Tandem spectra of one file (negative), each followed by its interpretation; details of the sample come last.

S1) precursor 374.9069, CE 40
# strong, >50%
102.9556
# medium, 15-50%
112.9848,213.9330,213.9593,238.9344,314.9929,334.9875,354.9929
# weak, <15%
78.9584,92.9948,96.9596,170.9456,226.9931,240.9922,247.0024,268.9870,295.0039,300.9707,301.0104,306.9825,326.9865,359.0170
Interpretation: Probably not a sample metabolite as such: salt cluster ion, C5H5O10ClNa5-. Confidence 0.78. The spectrum may be mixed. RT 7.0 min.

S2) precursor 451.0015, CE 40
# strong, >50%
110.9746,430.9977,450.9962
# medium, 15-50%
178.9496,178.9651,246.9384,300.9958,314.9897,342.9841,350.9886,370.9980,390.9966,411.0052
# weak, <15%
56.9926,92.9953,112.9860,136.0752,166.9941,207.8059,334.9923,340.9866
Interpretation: Reads as inorganic or metal-containing ion. This scan alone may not settle the call. Confidence 0.78. The spectrum may be mixed. RT 7.0 min.

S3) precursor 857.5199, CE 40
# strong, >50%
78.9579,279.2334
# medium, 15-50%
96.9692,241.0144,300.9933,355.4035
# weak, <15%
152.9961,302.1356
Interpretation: Tentative composition C45H78O13P-. This scan alone may not settle the call. RT 7.0 min.

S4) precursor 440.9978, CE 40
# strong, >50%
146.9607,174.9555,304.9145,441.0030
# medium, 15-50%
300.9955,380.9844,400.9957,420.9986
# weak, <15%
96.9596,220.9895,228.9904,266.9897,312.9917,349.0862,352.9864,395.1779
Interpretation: Reads as inorganic or metal-containing ion. Confidence 0.80. The spectrum may be mixed. RT 7.0 min.

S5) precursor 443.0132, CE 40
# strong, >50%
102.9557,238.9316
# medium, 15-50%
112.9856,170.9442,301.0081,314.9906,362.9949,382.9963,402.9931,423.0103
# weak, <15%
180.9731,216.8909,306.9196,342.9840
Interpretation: Reads as inorganic or metal-containing ion. Confidence 0.80. The spectrum may be mixed. RT 7.0 min.

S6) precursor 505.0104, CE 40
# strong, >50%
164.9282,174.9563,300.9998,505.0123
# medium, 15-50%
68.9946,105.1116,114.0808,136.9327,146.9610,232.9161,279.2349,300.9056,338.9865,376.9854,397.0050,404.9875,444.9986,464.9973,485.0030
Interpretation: Reads as inorganic or metal-containing ion. Confidence 0.80. The spectrum may be mixed. RT 7.1 min.

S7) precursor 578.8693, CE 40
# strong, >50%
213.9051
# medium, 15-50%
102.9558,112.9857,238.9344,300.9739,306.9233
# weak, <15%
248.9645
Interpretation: Reads as inorganic or metal-containing ion. Confidence 0.65. The spectrum may be mixed. RT 7.1 min.

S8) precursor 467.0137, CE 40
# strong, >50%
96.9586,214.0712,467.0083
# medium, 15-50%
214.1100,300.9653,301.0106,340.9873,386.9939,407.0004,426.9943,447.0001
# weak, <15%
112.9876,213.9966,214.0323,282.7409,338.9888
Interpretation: Tentative formulas, best first: C19H16ClN2O6S2-, score 0.18. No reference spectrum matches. The spectrum may be mixed. RT 7.1 min.

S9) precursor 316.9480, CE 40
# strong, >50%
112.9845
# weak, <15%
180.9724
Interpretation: Probably not a sample metabolite as such: salt cluster ion, C5HO6F6Na2-. Confidence 0.95. RT 7.1 min.

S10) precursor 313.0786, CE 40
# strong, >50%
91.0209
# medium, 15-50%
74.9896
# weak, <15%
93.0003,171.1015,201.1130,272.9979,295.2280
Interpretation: Tentative formulas, best first: C11H21O6S2-, score 0.24. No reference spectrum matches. The spectrum may be mixed. RT 7.1 min.

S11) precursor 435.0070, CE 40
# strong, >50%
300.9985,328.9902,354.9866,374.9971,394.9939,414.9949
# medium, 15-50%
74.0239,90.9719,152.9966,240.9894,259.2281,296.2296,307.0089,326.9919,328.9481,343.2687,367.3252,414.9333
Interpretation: Main product ions: 354.9866 C13H8F5O2S2-, 328.9481 C11F7O2S-, 307.0089 C12H2F7N2-, 74.0239 C2H4NO2-. Tentative composition C14H10F7N2O2S2-. The spectrum may be mixed. RT 7.1 min.

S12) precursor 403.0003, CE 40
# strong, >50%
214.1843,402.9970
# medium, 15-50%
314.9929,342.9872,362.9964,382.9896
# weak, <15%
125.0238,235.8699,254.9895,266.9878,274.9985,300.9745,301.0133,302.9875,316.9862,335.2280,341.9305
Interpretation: Formula: undetermined. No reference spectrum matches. The spectrum may be mixed. RT 7.1 min.

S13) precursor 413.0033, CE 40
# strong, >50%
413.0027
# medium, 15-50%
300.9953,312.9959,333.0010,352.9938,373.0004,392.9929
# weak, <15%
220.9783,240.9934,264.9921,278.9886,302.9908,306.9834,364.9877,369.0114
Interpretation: Mass differences fit HF to 392.9929. Formula: undetermined. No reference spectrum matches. The spectrum may be mixed. RT 7.1 min.

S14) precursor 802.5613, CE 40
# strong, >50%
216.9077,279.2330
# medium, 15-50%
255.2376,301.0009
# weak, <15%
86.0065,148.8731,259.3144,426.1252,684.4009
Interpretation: Composition C43H81NO10P-; not identified further. Much of the strong signal is not assigned to this ion. RT 7.1 min.

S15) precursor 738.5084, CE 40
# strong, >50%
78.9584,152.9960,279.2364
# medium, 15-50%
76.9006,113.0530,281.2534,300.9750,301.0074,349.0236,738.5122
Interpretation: Tentative composition C41H73NO8P-. RT 7.1 min.

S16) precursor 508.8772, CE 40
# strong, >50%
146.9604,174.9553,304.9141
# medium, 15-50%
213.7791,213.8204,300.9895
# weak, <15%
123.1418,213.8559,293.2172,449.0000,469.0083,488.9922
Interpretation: Reads as inorganic or metal-containing ion. Confidence 0.80. The spectrum may be mixed. RT 7.1 min.

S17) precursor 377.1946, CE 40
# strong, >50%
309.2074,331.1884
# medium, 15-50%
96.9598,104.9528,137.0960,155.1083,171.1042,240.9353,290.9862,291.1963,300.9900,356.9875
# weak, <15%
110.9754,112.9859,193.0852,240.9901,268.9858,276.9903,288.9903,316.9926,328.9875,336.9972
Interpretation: Composition C19H30NaO6-; not identified further. Another ion of the same compound would help confirm this. RT 7.1 min.

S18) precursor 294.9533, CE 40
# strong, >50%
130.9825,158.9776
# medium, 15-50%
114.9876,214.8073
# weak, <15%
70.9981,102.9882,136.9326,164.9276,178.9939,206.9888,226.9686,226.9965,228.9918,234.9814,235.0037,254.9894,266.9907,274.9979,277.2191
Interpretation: Reads as inorganic or metal-containing ion. Confidence 0.80. The spectrum may be mixed. RT 7.1 min.

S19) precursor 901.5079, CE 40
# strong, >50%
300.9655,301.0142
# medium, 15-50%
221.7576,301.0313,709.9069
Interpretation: Tentative composition C44H79NaO15P-. Another ion of the same compound would help confirm this. Confidence 0.68. RT 7.1 min.

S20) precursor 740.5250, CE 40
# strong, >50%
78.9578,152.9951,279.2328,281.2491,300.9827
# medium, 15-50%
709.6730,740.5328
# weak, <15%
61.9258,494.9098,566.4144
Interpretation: Main product ions: 152.9951 C3H6O5P-, 78.9578 O3P-. Composition C41H75NO8P-; not identified further. RT 7.1 min.

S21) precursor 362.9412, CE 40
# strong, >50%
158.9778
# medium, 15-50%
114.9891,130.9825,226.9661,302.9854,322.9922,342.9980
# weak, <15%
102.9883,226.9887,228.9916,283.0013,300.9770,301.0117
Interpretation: Reads as inorganic or metal-containing ion. Confidence 0.80. The spectrum may be mixed. RT 7.1 min.

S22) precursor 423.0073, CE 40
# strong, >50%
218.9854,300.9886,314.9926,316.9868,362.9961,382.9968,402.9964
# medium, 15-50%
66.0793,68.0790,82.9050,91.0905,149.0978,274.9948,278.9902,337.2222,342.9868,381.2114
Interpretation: Reads as inorganic or metal-containing ion. This scan alone may not settle the call. Confidence 0.78. The spectrum may be mixed. RT 7.1 min.

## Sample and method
Species: Triticum aestivum
MS platform: Thermo Q Exactive HF-X Orbitrap
Material: grain
Extract: 80% methanol
Method: negative polarity, C18
Strain: Zhengmai 7698
Sample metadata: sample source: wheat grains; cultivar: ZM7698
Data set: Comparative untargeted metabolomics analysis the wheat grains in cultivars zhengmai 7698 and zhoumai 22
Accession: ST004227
